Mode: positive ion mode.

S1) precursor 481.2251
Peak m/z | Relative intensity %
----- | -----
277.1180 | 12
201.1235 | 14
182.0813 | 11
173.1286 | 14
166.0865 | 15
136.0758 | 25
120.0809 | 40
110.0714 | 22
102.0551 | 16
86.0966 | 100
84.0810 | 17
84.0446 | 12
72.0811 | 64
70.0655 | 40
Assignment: Fragments with one fitting formula: 110.0714 C5H8N3+, 102.0551 C4H8NO2+, 86.0966 C5H12N+, 84.0810 C5H10N+, 84.0446 C4H6NO+, 72.0811 C4H10N+, 70.0655 C4H8N+. Possible markers: 110.0714 (histidine immonium), 86.0966 (leucine or isoleucine immonium), 84.0810 (lysine or pipecolate immonium). Formula: undetermined. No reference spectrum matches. RT = 116 s

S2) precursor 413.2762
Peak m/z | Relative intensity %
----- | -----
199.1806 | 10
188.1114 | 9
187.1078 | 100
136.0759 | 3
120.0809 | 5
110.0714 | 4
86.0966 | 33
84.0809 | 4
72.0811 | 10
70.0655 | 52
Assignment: [M+H]+ of C20H36N4O5; a weak lead is CCC(C)C(NC(=O)C(N)CC(C)C)C(=O)N1CCCC1C(=O)NC(C)C(=O)O or something close to it. RT = 118 s.
Peak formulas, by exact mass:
  70.0655 C4H8N+
  72.0811 C4H10N+
  86.0966 C5H12N+
  187.1078 C8H15N2O3+
  199.1806 C11H23N2O+
Ranked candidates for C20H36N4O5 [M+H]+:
  CCC(C)C(NC(=O)C(N)CC(C)C)C(=O)N1CCCC1C(=O)NC(C)C(=O)O, p=18%
  CCC(C)C(N)C(=O)NC(C(=O)N1CCCC1C(=O)NC(C)C(=O)O)C(C)CC (in silico), p=6%
  not listed, p=76%

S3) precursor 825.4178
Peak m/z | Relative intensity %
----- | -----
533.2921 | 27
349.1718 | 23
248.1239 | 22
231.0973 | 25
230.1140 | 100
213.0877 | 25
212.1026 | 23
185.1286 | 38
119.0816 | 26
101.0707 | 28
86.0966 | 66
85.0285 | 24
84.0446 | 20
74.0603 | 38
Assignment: Fragments with one fitting formula: 119.0816 C4H11N2O2+, 101.0707 C4H9N2O+, 86.0966 C5H12N+, 85.0285 C4H5O2+, 84.0446 C4H6NO+, 74.0603 C3H8NO+. Possible markers: 86.0966 (leucine or isoleucine immonium), 84.0446 (glutamate or glutamine fragment). Formula: undetermined. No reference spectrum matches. RT = 95 s

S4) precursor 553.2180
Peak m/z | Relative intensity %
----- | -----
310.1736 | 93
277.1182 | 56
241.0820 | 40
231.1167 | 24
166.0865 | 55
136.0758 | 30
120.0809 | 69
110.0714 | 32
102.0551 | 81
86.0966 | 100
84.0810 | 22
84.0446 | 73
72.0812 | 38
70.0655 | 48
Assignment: Fragments with one fitting formula: 102.0551 C4H8NO2+, 86.0966 C5H12N+, 84.0810 C5H10N+, 84.0446 C4H6NO+, 72.0812 C4H10N+, 70.0655 C4H8N+. Possible markers: 86.0966 (leucine or isoleucine immonium), 84.0810 (lysine or pipecolate immonium), 84.0446 (glutamate or glutamine fragment). Candidate ion formulas, none certain: C29H33N2O9+ (95% of fragment height). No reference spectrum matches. RT = 110 s

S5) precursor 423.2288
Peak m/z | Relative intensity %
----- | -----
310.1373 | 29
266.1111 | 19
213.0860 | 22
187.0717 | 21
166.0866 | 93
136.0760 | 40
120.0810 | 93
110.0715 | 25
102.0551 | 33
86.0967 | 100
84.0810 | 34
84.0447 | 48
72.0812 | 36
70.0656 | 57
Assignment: Fragments with one fitting formula: 136.0760 C8H10NO+, 102.0551 C4H8NO2+, 86.0967 C5H12N+, 84.0810 C5H10N+, 84.0447 C4H6NO+, 72.0812 C4H10N+, 70.0656 C4H8N+. Possible markers: 136.0760 (tyrosine immonium), 86.0967 (leucine or isoleucine immonium), 84.0810 (lysine or pipecolate immonium). Formula: undetermined. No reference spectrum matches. RT = 102 s

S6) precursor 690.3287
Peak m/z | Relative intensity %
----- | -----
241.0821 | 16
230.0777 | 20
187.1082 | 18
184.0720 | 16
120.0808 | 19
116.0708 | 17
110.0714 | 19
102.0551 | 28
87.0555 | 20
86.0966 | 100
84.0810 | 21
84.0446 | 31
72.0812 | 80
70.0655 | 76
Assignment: Fragments with one fitting formula: 116.0708 C5H10NO2+, 102.0551 C4H8NO2+, 87.0555 C3H7N2O+, 86.0966 C5H12N+, 84.0810 C5H10N+, 84.0446 C4H6NO+, 72.0812 C4H10N+, 70.0655 C4H8N+. Possible markers: 84.0810 (lysine or pipecolate immonium), 84.0446 (glutamate or glutamine fragment), 70.0655 (proline immonium). Formula: undetermined. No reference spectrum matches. RT = 122 s

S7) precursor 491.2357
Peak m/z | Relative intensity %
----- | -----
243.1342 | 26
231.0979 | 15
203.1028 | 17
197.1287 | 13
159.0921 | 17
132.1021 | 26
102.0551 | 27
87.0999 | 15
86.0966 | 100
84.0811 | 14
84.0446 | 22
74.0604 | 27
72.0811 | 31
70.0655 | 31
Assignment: Fragments with one fitting formula: 159.0921 C10H11N2+, 102.0551 C4H8NO2+, 86.0966 C5H12N+, 84.0811 C5H10N+, 84.0446 C4H6NO+, 74.0604 C3H8NO+, 72.0811 C4H10N+, 70.0655 C4H8N+. Possible markers: 159.0921 (tryptophan immonium), 86.0966 (leucine or isoleucine immonium), 84.0446 (glutamate or glutamine fragment). Candidate ion formulas, none certain: C20H35N4O10+ (92% of fragment height). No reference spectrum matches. RT = 95 s

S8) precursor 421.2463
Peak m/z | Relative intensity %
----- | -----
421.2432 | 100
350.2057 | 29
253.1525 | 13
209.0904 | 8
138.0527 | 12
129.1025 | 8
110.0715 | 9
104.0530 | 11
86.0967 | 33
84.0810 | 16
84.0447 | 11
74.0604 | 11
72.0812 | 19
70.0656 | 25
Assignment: Best ion formula, uncertain: C21H33N4O5+. This ion alone may not settle the call. RT = 99 s.
Peak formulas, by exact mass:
  70.0656 C4H8N+
  72.0812 C4H10N+
  74.0604 C3H8NO+
  84.0447 C4H6NO+
  84.0810 C5H10N+
  86.0967 C5H12N+
  110.0715 C5H8N3+
  421.2432 C21H33N4O5+ precursor

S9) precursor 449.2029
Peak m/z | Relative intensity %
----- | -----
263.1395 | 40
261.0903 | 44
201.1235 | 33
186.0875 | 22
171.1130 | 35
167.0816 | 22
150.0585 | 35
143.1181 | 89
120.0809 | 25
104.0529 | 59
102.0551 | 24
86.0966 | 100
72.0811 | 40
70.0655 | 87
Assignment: Likely formula C21H28N4O7 ([M+H]+, ion C21H29N4O7+). A better scan would help confirm this. RT = 123 s.
Peak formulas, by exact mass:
  70.0655 C4H8N+
  72.0811 C4H10N+
  86.0966 C5H12N+
  102.0551 C4H8NO2+
  143.1181 C7H15N2O+
  167.0816 C8H11N2O2+
  171.1130 C8H15N2O2+
  186.0875 C7H12N3O3+
  201.1235 C9H17N2O3+
  261.0903 C18H13O2+ (C3H16N4O5 lost)
  263.1395 C14H19N2O3+ (C7H10N2O4 lost)

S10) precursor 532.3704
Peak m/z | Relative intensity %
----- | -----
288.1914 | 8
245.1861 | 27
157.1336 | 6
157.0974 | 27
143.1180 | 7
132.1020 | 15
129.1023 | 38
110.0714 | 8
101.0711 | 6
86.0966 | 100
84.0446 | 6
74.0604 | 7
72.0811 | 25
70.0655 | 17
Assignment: Fragments with one fitting formula: 157.0974 C7H13N2O2+, 101.0711 C4H9N2O+, 86.0966 C5H12N+, 84.0446 C4H6NO+, 74.0604 C3H8NO+, 72.0811 C4H10N+, 70.0655 C4H8N+. Possible markers: 86.0966 (leucine or isoleucine immonium), 70.0655 (proline immonium). Formula: undetermined. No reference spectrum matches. RT = 111 s

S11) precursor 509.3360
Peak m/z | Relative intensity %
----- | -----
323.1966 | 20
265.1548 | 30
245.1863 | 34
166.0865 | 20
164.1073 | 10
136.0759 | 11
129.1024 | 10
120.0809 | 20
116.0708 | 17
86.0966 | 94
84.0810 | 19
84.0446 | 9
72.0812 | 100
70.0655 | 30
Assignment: Best ion formula, uncertain: C26H45N4O6+. RT = 107 s.
Peak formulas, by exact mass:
  70.0655 C4H8N+
  72.0812 C4H10N+
  84.0446 C4H6NO+
  84.0810 C5H10N+
  86.0966 C5H12N+
  116.0708 C5H10NO2+
  136.0759 C8H10NO+
  164.1073 C10H14NO+
  166.0865 C9H12NO2+
  245.1863 C12H25N2O3+
  265.1548 C14H21N2O3+
  323.1966 C17H27N2O4+ (C9H18N2O2 lost)

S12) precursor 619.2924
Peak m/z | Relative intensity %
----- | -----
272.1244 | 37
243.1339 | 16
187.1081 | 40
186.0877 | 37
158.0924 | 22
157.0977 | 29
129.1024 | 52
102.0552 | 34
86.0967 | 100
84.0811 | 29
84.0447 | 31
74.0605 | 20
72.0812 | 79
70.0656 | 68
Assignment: Fragments with one fitting formula: 158.0924 C6H12N3O2+, 102.0552 C4H8NO2+, 86.0967 C5H12N+, 84.0811 C5H10N+, 84.0447 C4H6NO+, 74.0605 C3H8NO+, 72.0812 C4H10N+, 70.0656 C4H8N+. Possible markers: 86.0967 (leucine or isoleucine immonium), 84.0811 (lysine or pipecolate immonium), 84.0447 (glutamate or glutamine fragment). Formula: undetermined. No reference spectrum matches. RT = 97 s

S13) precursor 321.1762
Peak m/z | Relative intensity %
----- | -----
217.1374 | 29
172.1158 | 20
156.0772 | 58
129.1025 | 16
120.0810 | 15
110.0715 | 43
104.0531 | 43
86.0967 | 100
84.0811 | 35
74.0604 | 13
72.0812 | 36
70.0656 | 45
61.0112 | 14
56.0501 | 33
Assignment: Fragments with one fitting formula: 86.0967 C5H12N+, 84.0811 C5H10N+, 74.0604 C3H8NO+, 72.0812 C4H10N+, 70.0656 C4H8N+, 56.0501 C3H6N+. Possible markers: 86.0967 (leucine or isoleucine immonium), 84.0811 (lysine or pipecolate immonium), 70.0656 (proline immonium). Formula: undetermined. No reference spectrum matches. RT = 101 s

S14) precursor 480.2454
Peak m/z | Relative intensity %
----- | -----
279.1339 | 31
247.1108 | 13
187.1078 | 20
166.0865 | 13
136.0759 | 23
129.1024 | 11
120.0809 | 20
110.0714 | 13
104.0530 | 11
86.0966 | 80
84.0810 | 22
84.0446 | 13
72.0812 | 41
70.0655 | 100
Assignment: Fragments with one fitting formula: 86.0966 C5H12N+, 84.0810 C5H10N+, 84.0446 C4H6NO+, 72.0812 C4H10N+, 70.0655 C4H8N+. Possible markers: 86.0966 (leucine or isoleucine immonium), 84.0810 (lysine or pipecolate immonium), 70.0655 (proline immonium). Formula: undetermined. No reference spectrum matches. RT = 110 s

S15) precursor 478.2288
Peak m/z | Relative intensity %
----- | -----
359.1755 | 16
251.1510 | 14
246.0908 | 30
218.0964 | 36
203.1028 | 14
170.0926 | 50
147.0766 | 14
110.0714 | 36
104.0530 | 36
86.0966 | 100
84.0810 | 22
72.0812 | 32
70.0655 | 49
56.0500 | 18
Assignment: Fragments with one fitting formula: 147.0766 C5H11N2O3+, 86.0966 C5H12N+, 84.0810 C5H10N+, 72.0812 C4H10N+, 70.0655 C4H8N+, 56.0500 C3H6N+. Possible markers: 86.0966 (leucine or isoleucine immonium), 84.0810 (lysine or pipecolate immonium), 70.0655 (proline immonium). Formula: undetermined. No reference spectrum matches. RT = 103 s

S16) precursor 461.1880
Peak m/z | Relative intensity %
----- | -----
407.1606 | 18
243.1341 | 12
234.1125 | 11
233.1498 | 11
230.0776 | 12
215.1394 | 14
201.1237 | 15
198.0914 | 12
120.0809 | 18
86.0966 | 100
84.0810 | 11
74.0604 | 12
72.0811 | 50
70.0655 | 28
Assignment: Fragments with one fitting formula: 86.0966 C5H12N+, 84.0810 C5H10N+, 74.0604 C3H8NO+, 72.0811 C4H10N+, 70.0655 C4H8N+. Possible markers: 86.0966 (leucine or isoleucine immonium), 70.0655 (proline immonium). Candidate ion formulas, none certain: C18H29N4O10+ (95% of fragment height). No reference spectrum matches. RT = 110 s

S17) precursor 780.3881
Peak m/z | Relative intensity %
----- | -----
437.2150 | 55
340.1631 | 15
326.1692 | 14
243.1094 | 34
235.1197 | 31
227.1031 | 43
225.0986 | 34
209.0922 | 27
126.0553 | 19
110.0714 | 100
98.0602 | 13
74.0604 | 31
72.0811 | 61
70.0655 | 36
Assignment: Best ion formula, uncertain: C34H54N9O12+. RT = 96 s.
Peak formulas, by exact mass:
  70.0655 C4H8N+
  72.0811 C4H10N+
  74.0604 C3H8NO+
  98.0602 C5H8NO+
  110.0714 C5H8N3+
  126.0553 C6H8NO2+
  209.0922 C10H13N2O3+
  225.0986 C9H13N4O3+
  235.1197 C11H15N4O2+
Ranked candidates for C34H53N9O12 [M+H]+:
  CC(=O)NC(C(=O)NC(C(=O)NC(C(=O)N1CCCC1C(=O)N1CCCC1C(=O)NC(Cc1cnc[nH]1)C(=O)NC(CO)C(=O)O)C(C)C)C(C)O)C(C)O (in silico), p=16%
  not listed, p=84%

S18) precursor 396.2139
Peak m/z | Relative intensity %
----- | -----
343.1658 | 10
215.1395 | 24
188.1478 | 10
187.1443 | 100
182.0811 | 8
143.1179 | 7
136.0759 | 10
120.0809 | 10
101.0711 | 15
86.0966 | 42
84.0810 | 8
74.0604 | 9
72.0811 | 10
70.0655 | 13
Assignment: Likely formula C19H29N3O6 ([M+H]+, ion C19H30N3O6+). Class: Polypeptides. RT = 112 s.
Peak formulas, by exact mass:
  70.0655 C4H8N+
  72.0811 C4H10N+
  74.0604 C3H8NO+
  84.0810 C5H10N+
  86.0966 C5H12N+
  101.0711 C4H9N2O+
  136.0759 C8H10NO+
  143.1179 C7H15N2O+
  182.0811 C9H12NO3+
  187.1443 C9H19N2O2+
  215.1395 C10H19N2O3+ (C9H11NO3 lost)
  343.1658 C19H23N2O4+ (2 H2O + NH3 lost)
Ranked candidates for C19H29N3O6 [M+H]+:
  Thr-Leu-Tyr, CC(C)CC(NC(=O)C(N)C(C)O)C(=O)NC(Cc1ccc(O)cc1)C(=O)O, p=27%
  Thr-Ile-Tyr, CCC(C)C(NC(=O)C(N)C(C)O)C(=O)NC(Cc1ccc(O)cc1)C(=O)O, p=11%
  not listed, p=62%

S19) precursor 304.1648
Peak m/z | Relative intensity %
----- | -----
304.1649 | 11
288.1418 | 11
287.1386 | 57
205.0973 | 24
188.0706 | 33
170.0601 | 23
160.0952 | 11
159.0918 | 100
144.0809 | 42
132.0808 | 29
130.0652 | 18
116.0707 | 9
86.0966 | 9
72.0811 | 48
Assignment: Likely Val-trp, CC(C)C(N)C(=O)NC(Cc1c[nH]c2ccccc12)C(=O)O or a close isomer (C16H21N3O3, [M+H]+). Class: Carboxylic acids and derivatives. RT = 118 s.
Peak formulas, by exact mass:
  72.0811 C4H10N+
  86.0966 C5H12N+
  116.0707 C5H10NO2+ (C11H12N2O lost)
  130.0652 C9H8N+ (C7H14N2O3 lost)
  132.0808 C9H10N+ (C7H12N2O3 lost)
  144.0809 C10H10N+ (C6H12N2O3 lost)
  159.0918 C10H11N2+ (C6H11NO3 lost)
  170.0601 C11H8NO+ (C5H14N2O2 lost)
  188.0706 C11H10NO2+ (C5H12N2O lost)
  205.0973 C11H13N2O2+ (C5H9NO lost)
  287.1386 C16H19N2O3+ (NH3 lost)
  304.1649 C16H22N3O3+ precursor
Ranked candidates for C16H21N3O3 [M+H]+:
  Val-trp, CC(C)C(N)C(=O)NC(Cc1c[nH]c2ccccc12)C(=O)O, p=74%
  tryptophylvaline, CC(C)C(NC(=O)C(N)Cc1c[nH]c2ccccc12)C(=O)O, p=4%
  2-(2-aminopentanoylamino)-3-(1H-indol-3-yl)propanoic acid, CCCC(N)C(=O)NC(Cc1c[nH]c2ccccc12)C(=O)O, p=3%
  not listed, p=19%

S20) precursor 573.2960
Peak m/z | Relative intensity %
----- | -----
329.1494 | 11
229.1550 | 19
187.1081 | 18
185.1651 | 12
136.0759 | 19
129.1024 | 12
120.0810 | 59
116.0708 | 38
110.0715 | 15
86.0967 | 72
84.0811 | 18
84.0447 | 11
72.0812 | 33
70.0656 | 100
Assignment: Fragments with one fitting formula: 116.0708 C5H10NO2+, 86.0967 C5H12N+, 84.0811 C5H10N+, 84.0447 C4H6NO+, 72.0812 C4H10N+, 70.0656 C4H8N+. Possible markers: 86.0967 (leucine or isoleucine immonium), 84.0811 (lysine or pipecolate immonium), 70.0656 (proline immonium). Candidate ion formulas, none certain: C34H41N2O6+ (96% of fragment height). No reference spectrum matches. RT = 107 s

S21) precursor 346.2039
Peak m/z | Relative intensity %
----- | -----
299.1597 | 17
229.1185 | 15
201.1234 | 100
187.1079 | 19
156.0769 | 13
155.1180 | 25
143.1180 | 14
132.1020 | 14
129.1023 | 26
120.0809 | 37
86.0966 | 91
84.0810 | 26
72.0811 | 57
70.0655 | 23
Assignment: Fragments with one fitting formula: 86.0966 C5H12N+, 84.0810 C5H10N+, 72.0811 C4H10N+, 70.0655 C4H8N+. Possible markers: 86.0966 (leucine or isoleucine immonium), 84.0810 (lysine or pipecolate immonium), 70.0655 (proline immonium). Formula: undetermined. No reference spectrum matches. RT = 118 s

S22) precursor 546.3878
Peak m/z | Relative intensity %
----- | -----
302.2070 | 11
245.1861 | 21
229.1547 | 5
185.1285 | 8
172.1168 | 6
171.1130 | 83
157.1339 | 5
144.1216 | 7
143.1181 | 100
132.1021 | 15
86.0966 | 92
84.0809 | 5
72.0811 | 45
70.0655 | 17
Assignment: Fragments with one fitting formula: 157.1339 C8H17N2O+, 86.0966 C5H12N+, 72.0811 C4H10N+, 70.0655 C4H8N+. Possible markers: 86.0966 (leucine or isoleucine immonium), 70.0655 (proline immonium). Formula: undetermined. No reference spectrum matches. RT = 110 s

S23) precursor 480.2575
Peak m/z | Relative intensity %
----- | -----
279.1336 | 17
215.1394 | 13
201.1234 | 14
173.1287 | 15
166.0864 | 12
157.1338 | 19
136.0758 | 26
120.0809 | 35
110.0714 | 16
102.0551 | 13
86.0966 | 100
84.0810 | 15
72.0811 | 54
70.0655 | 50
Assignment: Fragments with one fitting formula: 157.1338 C8H17N2O+, 102.0551 C4H8NO2+, 86.0966 C5H12N+, 84.0810 C5H10N+, 72.0811 C4H10N+, 70.0655 C4H8N+. Possible markers: 86.0966 (leucine or isoleucine immonium), 84.0810 (lysine or pipecolate immonium), 70.0655 (proline immonium). Formula: undetermined. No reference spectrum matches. RT = 115 s

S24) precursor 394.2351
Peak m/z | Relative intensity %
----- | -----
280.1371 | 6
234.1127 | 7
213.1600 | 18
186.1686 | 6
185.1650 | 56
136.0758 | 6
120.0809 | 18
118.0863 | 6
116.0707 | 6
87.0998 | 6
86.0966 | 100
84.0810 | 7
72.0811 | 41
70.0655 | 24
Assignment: Likely formula C20H31N3O5 ([M+H]+, ion C20H32N3O5+). RT = 119 s.
Peak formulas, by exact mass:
  70.0655 C4H8N+
  72.0811 C4H10N+
  84.0810 C5H10N+
  86.0966 C5H12N+
  116.0707 C5H10NO2+
  118.0863 C5H12NO2+
  136.0758 C8H10NO+
  185.1650 C10H21N2O+
  213.1600 C11H21N2O2+ (C9H11NO3 lost)
  234.1127 C13H16NO3+ (C7H16N2O2 lost)
Ranked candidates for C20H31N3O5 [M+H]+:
  Ile-Val-Tyr, CCC(C)C(N)C(=O)NC(C(=O)NC(Cc1ccc(O)cc1)C(=O)O)C(C)C, p=6%
  Val-Ile-Tyr, CCC(C)C(NC(=O)C(N)C(C)C)C(=O)NC(Cc1ccc(O)cc1)C(=O)O, p=5%
  not listed, p=89%

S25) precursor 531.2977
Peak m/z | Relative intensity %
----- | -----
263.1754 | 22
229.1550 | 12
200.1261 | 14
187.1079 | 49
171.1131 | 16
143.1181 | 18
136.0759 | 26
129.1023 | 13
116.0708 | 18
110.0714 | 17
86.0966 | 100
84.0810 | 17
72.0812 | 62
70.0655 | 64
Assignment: Fragments with one fitting formula: 116.0708 C5H10NO2+, 86.0966 C5H12N+, 84.0810 C5H10N+, 72.0812 C4H10N+, 70.0655 C4H8N+. Possible markers: 86.0966 (leucine or isoleucine immonium), 84.0810 (lysine or pipecolate immonium), 70.0655 (proline immonium). Formula: undetermined. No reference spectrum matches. RT = 107 s

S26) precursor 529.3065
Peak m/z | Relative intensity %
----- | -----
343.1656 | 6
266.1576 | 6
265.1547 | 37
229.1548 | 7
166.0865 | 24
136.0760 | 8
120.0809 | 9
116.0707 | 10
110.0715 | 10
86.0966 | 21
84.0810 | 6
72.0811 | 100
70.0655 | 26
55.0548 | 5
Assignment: Fragments with one fitting formula: 136.0760 C8H10NO+, 116.0707 C5H10NO2+, 86.0966 C5H12N+, 84.0810 C5H10N+, 72.0811 C4H10N+, 70.0655 C4H8N+. Possible markers: 86.0966 (leucine or isoleucine immonium), 70.0655 (proline immonium). Candidate ion formulas, none certain: C33H41N2O4+ (89% of fragment height). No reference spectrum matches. RT = 105 s

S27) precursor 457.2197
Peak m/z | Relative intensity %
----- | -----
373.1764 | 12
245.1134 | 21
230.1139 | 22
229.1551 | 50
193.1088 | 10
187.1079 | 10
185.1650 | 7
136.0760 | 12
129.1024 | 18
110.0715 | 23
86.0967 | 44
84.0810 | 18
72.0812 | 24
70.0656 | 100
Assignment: Fragments with one fitting formula: 136.0760 C8H10NO+, 86.0967 C5H12N+, 84.0810 C5H10N+, 72.0812 C4H10N+, 70.0656 C4H8N+. Possible markers: 86.0967 (leucine or isoleucine immonium), 84.0810 (lysine or pipecolate immonium), 70.0656 (proline immonium). Formula: undetermined. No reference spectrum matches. RT = 103 s

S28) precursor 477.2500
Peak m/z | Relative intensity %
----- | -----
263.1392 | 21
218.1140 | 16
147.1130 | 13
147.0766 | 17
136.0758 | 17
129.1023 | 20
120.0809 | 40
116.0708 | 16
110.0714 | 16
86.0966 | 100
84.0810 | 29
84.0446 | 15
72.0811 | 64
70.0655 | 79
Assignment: Fragments with one fitting formula: 147.1130 C6H15N2O2+, 147.0766 C5H11N2O3+, 116.0708 C5H10NO2+, 110.0714 C5H8N3+, 86.0966 C5H12N+, 84.0810 C5H10N+, 84.0446 C4H6NO+, 72.0811 C4H10N+, 70.0655 C4H8N+. Possible markers: 110.0714 (histidine immonium), 86.0966 (leucine or isoleucine immonium), 84.0810 (lysine or pipecolate immonium). Candidate ion formulas, none certain: C27H33N4O4+ (96% of fragment height). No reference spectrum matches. RT = 112 s

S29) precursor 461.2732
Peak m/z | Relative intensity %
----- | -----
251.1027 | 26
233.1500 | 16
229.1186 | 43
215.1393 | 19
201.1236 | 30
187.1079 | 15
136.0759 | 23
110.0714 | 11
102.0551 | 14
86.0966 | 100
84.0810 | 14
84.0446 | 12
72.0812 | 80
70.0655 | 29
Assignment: Fragments with one fitting formula: 102.0551 C4H8NO2+, 86.0966 C5H12N+, 84.0810 C5H10N+, 84.0446 C4H6NO+, 72.0812 C4H10N+, 70.0655 C4H8N+. Possible markers: 86.0966 (leucine or isoleucine immonium), 70.0655 (proline immonium). Formula: undetermined. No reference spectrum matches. RT = 104 s

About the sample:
Source: Mus musculus
MS platform: Q Exactive
Study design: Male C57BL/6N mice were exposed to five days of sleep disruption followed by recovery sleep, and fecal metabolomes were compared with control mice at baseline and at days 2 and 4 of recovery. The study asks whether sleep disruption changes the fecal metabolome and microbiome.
Material: feces
Method: C18 UHPLC, Q Exactive, positive mode
Strain: C57BL/6N
Dataset: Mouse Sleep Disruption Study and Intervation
